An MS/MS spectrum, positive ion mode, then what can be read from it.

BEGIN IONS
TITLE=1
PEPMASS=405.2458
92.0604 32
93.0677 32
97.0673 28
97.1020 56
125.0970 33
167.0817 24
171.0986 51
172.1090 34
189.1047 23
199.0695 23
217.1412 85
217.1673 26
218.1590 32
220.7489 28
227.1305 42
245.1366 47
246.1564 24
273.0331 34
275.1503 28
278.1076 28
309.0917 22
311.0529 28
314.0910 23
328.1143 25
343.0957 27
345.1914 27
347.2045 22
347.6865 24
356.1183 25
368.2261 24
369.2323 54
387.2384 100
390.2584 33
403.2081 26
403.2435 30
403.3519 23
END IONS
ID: Tentative composition C21H35F2O5+. This scan alone may not settle the call. Some main peaks are unassigned, so the spectrum may be mixed. Retention time: 4.3 min.

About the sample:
Species: Homo sapiens
Acquired on: maXis
Extract: ethanol-water (1:1)
Clinical group: healthy
Method: C18 reverse phase, ESI positive, maXis
Material: hand skin swab
Project: Trace detection of skin molecules on objects Volunteers 1-11 MS/MS Data
Keywords: proteomics
